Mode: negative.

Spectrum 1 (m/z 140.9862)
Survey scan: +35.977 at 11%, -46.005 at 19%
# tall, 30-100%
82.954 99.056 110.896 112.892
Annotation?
Likely inorganic or metal-containing ion. RT = 772 s Energy setting: 40.

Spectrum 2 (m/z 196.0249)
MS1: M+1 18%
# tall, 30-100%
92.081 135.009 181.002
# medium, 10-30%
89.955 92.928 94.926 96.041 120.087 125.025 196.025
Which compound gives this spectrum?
[M-H]- of C8H7NO5; best candidate, uncertain: 5-Nitrovanillin, COc1cc(C=O)cc([N+](=O)[O-])c1O. Likely class: Benzene and substituted derivatives. RT = 768 s Energy setting: 40.
Peak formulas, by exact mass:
  m/z 125.025 C6H5O3- (C2HNO2 lost)
  m/z 196.025 C8H6NO5- precursor
Chance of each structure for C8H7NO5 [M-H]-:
  5-Nitrovanillin, COc1cc(C=O)cc([N+](=O)[O-])c1O 55%
  (4-hydroxy-3-methoxyphenyl)-nitromethanone, COc1cc(C(=O)[N+](=O)[O-])ccc1O 7%
  other 38%

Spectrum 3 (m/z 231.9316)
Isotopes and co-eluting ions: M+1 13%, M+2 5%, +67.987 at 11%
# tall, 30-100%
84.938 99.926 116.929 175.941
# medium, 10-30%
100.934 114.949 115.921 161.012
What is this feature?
Likely inorganic or metal-containing ion. RT = 768 s Energy setting: 40.

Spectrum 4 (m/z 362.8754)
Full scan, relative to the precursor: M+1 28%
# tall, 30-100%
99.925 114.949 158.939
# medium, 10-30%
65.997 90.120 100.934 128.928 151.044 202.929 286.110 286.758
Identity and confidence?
Likely inorganic or metal-containing ion. RT = 769 s Energy setting: 40.

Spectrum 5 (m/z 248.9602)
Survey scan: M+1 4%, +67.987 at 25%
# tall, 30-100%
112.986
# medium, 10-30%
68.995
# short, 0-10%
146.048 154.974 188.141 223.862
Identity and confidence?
Likely inorganic or metal-containing ion. RT = 771 s Energy setting: 40.

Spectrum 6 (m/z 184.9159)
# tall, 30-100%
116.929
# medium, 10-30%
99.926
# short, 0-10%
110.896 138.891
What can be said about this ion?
Likely inorganic or metal-containing ion. RT = 767 s Energy setting: 40.

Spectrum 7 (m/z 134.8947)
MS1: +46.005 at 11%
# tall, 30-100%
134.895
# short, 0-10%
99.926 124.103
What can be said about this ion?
Likely inorganic or metal-containing ion. A better scan would help confirm this. RT = 770 s Energy setting: 40.

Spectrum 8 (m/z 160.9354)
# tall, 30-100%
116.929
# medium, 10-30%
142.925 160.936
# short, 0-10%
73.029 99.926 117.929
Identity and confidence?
Likely inorganic or metal-containing ion. RT = 771 s Energy setting: 40.

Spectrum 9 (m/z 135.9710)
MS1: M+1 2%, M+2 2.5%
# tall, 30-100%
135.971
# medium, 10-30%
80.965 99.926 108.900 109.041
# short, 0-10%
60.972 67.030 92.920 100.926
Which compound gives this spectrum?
Ion C2H2NO4S-, likely [M-H]- of C2H3NO4S; structure open. RT = 770 s Energy setting: 40.

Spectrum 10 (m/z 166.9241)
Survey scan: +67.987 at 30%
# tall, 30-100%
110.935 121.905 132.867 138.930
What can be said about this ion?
Likely inorganic or metal-containing ion. RT = 768 s Energy setting: 40.

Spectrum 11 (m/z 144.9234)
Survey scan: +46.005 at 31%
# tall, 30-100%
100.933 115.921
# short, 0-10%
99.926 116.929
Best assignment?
Likely inorganic or metal-containing ion. RT = 764 s Energy setting: 40.

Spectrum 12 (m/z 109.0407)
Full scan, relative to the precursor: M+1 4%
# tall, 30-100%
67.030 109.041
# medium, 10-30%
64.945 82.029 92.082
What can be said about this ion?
Ion C5H5N2O-, likely [M-H]- of C5H6N2O; structure open. A better scan would help confirm this. RT = 772 s Energy setting: 40.
Peak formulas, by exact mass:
  m/z 67.030 C3H3N2- (C2H2O lost)
  m/z 82.029 C4H4NO- (HCN lost)
  m/z 109.041 C5H5N2O- precursor
Chance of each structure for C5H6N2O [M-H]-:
  N-(1-cyanoethenyl)acetamide, C=C(C#N)NC(C)=O 17%
  N-[(Z)-2-cyanoethenyl]acetamide, CC(=O)NC=CC#N 7%
  other 76%

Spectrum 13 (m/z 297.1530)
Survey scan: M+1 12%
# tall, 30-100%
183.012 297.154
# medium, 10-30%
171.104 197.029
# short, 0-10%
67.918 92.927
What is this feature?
Likely C10-LAS, CCCCCCC(CCC)c1ccc(S(=O)(=O)O)cc1 or a close isomer (C16H26O3S, [M-H]-). RT = 771 s Energy setting: 40.
Peak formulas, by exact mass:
  m/z 183.012 C8H7O3S- (C8H18 lost)
  m/z 197.029 C9H9O3S- (C7H16 lost)
  m/z 297.154 C16H25O3S- precursor
Chance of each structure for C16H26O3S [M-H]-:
  C10-LAS, CCCCCCC(CCC)c1ccc(S(=O)(=O)O)cc1 40%
  4-decan-3-ylbenzenesulfonic acid, CCCCCCCC(CC)c1ccc(S(=O)(=O)O)cc1 13%
  4-decan-5-ylbenzenesulfonic acid, CCCCCC(CCCC)c1ccc(S(=O)(=O)O)cc1 6%
  4-decylbenzenesulfonic acid, CCCCCCCCCCc1ccc(S(=O)(=O)O)cc1 4%
  other 37%

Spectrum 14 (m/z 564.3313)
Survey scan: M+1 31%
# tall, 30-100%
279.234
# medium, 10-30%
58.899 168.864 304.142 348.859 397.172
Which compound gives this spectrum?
Ion formula C27H51NO9P-; adduct and structure open. A better scan would help confirm this. RT = 772 s Energy setting: 40.

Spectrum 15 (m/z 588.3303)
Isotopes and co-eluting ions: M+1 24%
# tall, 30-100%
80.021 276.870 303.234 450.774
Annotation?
A weak lead: LPC 20:4, C28H50NO7P, [M+HCOO]-. Much of the strong signal is not assigned to this ion. RT = 773 s Energy setting: 40.

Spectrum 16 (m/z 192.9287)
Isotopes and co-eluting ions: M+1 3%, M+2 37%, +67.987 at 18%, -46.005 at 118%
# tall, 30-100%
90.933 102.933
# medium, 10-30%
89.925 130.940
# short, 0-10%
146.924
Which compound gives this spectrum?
Likely inorganic or metal-containing ion. RT = 770 s Energy setting: 40.

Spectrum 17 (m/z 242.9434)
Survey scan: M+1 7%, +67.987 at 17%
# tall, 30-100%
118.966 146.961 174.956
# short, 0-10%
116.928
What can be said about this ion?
Likely inorganic or metal-containing ion. RT = 770 s Energy setting: 40.

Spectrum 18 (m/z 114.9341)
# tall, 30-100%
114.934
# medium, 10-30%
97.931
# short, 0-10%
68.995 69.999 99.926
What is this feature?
Likely inorganic or metal-containing ion. A better scan would help confirm this. RT = 763 s Energy setting: 40.

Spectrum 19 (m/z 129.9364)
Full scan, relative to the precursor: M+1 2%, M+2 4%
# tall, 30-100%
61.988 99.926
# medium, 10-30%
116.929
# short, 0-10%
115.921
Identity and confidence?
Likely inorganic or metal-containing ion. RT = 768 s Energy setting: 40.

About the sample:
Organism or sample type: Canis lupus familiaris
Instrument: Thermo Q Exactive Orbitrap
Preparation in this study: Serum (100 µL) precipitated with 8:1:1 acetonitrile:methanol:acetone, dried, reconstituted in 0.1% formic acid; reversed-phase C18-PFP UHPLC, Q Exactive Orbitrap, positive and negative ESI separate injections.
Material: serum
Run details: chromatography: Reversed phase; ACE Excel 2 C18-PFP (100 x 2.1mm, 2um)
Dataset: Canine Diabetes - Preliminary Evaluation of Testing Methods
